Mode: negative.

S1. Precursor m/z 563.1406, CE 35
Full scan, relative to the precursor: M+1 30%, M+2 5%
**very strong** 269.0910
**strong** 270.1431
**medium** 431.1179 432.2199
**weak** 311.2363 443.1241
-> Best ion formula, uncertain: C26H27O14-. This scan alone may not settle the call. Some main peaks are unassigned, so the spectrum may be mixed. RT 73.0 min.

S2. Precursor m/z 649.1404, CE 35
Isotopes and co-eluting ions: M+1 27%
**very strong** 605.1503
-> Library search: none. Ranked ion formulas (unconfirmed): C29H29O17-, score 0.77. Precursor loses CO2 to 605.1503. RT 73.0 min.

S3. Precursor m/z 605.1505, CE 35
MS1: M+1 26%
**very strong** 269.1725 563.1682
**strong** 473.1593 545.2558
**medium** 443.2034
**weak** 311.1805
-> Best ion formula, uncertain: C28H29O15-. This scan alone may not settle the call. Some main peaks are unassigned, so the spectrum may be mixed. RT 73.0 min.

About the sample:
Listed for the study as a whole: Petroselinum crispum, blank sample
Mass spectrometer: LTQ-FT (Thermo Fisher Scientific)
Sample: treatment: greenhouse grown, 15N labeled; cultivar: Paramount; tissue: shoot; organism: Petroselinum crispum
Title: LC-MS analysis of parsley
Accession: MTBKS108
